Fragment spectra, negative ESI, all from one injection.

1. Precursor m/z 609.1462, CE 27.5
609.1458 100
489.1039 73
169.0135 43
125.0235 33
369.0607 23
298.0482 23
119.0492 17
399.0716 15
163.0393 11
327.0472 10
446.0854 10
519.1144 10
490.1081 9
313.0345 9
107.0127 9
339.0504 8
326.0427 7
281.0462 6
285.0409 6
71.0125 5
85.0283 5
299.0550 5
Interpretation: Tentatively Luteolin 6-C-glucoside 8-C-arabinoside, O=c1cc(-c2ccc(O)c(O)c2)oc2c(C3OC(CO)C(O)C(O)C3O)c(O)c(C3OC(CO)C(O)C(O)C3O)c(O)c12 or a related isomer (C27H30O16, [M-H]-).
Assigned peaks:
- m/z 163.0393 C9H7O3-
- m/z 169.0135 C7H5O5-
- m/z 281.0462 C16H9O5-
- m/z 285.0409 C15H9O6-
- m/z 298.0482 C16H10O6-•
- m/z 313.0345 C16H9O7-
- m/z 326.0427 C17H10O7-•
- m/z 339.0504 C18H11O7-
- m/z 369.0607 C19H13O8-
- m/z 399.0716 C20H15O9-
- m/z 446.0854 C21H18O11-•
- m/z 489.1039 C23H21O12-
- m/z 519.1144 C24H23O13- loss of C3H6O3
- m/z 609.1458 precursor

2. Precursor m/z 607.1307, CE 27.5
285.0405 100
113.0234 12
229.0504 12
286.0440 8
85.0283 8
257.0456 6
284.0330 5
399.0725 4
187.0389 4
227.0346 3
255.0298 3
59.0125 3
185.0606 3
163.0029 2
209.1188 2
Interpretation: Tentatively Kaempferol 3-rhamnoside-7-galacturonide, CC1OC(Oc2c(-c3ccc(O)cc3)oc3cc(OC4OC(C(=O)O)C(O)C(O)C4O)cc(O)c3c2=O)C(O)C(O)C1O or a related isomer (C27H28O16, [M-H]-). Class: Flavonoids.
Ranked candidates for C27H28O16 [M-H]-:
- 12% Kaempferol 3-rhamnoside-7-galacturonide, CC1OC(Oc2c(-c3ccc(O)cc3)oc3cc(OC4OC(C(=O)O)C(O)C(O)C4O)cc(O)c3c2=O)C(O)C(O)C1O
- 6% CC1OC(Oc2cc(O)c3c(=O)c(OC4OC(C(=O)O)C(O)C(O)C4O)c(-c4ccc(O)cc4)oc3c2)C(O)C(O)C1O (in silico)
- 82% something else
Assigned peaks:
- m/z 229.0504 C13H9O4-
- m/z 257.0456 C14H9O5-
- m/z 285.0405 C15H9O6-
- m/z 399.0725 C20H15O9-

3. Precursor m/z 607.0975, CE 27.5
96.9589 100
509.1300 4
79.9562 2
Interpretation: Ion formula probably C23H27O17S-.

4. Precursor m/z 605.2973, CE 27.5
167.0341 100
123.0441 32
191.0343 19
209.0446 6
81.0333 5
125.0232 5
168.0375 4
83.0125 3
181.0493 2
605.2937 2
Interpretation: Formula: undetermined. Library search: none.

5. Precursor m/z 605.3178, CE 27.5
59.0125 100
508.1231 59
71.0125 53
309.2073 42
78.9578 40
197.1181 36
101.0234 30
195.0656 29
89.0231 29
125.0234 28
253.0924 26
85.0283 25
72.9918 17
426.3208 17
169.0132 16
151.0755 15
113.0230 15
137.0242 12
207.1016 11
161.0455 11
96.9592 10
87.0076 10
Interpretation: By mass alone: 161.0455 C6H9O5-, 137.0242 C7H5O3-. Formula: undetermined. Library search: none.

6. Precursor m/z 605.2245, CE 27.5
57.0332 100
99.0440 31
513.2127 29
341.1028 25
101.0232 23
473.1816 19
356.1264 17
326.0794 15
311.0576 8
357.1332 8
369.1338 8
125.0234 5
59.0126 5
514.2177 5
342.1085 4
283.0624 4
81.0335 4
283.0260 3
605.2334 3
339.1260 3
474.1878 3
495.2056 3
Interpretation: Ion C30H37O13-, likely [M-H]- of C30H38O13; structure open.

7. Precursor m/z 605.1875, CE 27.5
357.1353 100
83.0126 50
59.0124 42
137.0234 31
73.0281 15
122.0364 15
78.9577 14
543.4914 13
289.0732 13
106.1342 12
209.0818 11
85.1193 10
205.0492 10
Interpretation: Composition C29H33O14-; not identified further.

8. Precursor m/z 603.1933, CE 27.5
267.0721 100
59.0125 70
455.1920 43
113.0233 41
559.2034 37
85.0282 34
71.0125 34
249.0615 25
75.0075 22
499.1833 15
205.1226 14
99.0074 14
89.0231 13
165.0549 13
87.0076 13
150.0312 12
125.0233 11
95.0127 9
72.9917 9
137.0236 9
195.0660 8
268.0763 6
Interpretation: Neutral losses: CO2 to 559.2034. By mass alone: 150.0312 C6H4N3O2-. Formula: undetermined. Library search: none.

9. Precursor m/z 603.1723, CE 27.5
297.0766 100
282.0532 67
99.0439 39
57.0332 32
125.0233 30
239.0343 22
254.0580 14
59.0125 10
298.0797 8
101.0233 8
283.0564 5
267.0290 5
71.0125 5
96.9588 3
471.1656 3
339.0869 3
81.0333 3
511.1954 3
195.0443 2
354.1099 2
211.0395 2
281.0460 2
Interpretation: Ion C29H31O14-, likely [M-H]- of C29H32O14; structure open.
Assigned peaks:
- m/z 254.0580 C15H10O4-•
- m/z 282.0532 C16H10O5-•
- m/z 297.0766 C17H13O5-

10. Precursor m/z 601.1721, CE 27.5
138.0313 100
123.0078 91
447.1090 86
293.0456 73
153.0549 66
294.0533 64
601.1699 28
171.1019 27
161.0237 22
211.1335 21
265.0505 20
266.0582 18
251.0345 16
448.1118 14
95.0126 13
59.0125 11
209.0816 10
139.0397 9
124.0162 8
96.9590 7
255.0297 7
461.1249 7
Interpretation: By mass alone: 139.0397 C7H7O3-, 138.0313 C5H4N3O2-. Formula: undetermined. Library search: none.

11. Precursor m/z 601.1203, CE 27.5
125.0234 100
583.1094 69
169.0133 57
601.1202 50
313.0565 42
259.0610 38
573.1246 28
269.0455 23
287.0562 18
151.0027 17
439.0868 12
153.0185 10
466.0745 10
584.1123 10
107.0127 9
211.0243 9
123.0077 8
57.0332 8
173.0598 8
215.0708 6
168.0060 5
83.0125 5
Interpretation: Ion C28H25O15-, likely [M-H]- of C28H26O15; structure open.
Assigned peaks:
- m/z 153.0185 C7H5O4-
- m/z 169.0133 C7H5O5-
- m/z 211.0243 C9H7O6-
- m/z 215.0708 C13H11O3-
- m/z 259.0610 C14H11O5-
- m/z 269.0455 C15H9O5-
- m/z 287.0562 C15H11O6-
- m/z 313.0565 C13H13O9-
- m/z 573.1246 C27H25O14- loss of CO
- m/z 583.1094 C28H23O14- loss of H2O
- m/z 601.1202 precursor

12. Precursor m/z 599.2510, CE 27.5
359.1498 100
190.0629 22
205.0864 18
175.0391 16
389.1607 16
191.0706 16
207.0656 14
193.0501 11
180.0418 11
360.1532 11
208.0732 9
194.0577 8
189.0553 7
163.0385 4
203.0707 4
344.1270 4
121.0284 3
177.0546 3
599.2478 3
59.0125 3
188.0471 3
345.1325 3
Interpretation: Formula candidates: C33H35N4O7- (score 0.16, explains 93%). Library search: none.

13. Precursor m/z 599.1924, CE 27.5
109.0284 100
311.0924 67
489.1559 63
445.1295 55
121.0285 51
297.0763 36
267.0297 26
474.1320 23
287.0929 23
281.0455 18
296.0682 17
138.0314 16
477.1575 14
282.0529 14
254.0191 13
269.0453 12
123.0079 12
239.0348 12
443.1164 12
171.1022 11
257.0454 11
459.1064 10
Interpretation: Ion formula probably C34H31O10-.
Assigned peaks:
- m/z 138.0314 C7H6O3-•
- m/z 171.1022 C9H15O3-
- m/z 257.0454 C14H9O5-
- m/z 269.0453 C15H9O5-
- m/z 281.0455 C16H9O5-
- m/z 282.0529 C16H10O5-•
- m/z 287.0929 C16H15O5-
- m/z 297.0763 C17H13O5-
- m/z 311.0924 C18H15O5-
- m/z 445.1295 C26H21O7-
- m/z 474.1320 C27H22O8-•
- m/z 489.1559 C28H25O8-

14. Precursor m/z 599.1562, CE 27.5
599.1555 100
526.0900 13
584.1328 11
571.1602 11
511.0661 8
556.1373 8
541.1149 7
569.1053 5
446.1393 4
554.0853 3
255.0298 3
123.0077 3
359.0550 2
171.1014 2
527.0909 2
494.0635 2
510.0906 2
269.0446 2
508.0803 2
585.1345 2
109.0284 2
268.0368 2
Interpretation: Ion formula probably C33H27O11-.
Assigned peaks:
- m/z 508.0803 C29H16O9-•
- m/z 511.0661 C28H15O10- loss of C5H12O
- m/z 526.0900 C29H18O10-•
- m/z 541.1149 C30H21O10- loss of C3H6O
- m/z 556.1373 C31H24O10-•
- m/z 571.1602 C32H27O10- loss of CO
- m/z 584.1328 C32H24O11-•
- m/z 599.1555 precursor

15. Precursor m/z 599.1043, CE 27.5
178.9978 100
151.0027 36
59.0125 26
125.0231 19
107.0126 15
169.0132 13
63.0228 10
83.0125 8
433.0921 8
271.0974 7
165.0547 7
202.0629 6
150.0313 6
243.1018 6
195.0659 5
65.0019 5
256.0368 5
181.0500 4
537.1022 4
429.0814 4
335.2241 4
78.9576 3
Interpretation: Tentatively 2''-O-Galloylquercitrin, CC1OC(Oc2c(-c3ccc(O)c(O)c3)oc3cc(O)cc(O)c3c2=O)C(OC(=O)c2cc(O)c(O)c(O)c2)C(O)C1O or a related isomer (C28H24O15, [M-H]-).

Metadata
Species named by the depositors: Indigofera bungeana
Instrument: Q Exactive
Title: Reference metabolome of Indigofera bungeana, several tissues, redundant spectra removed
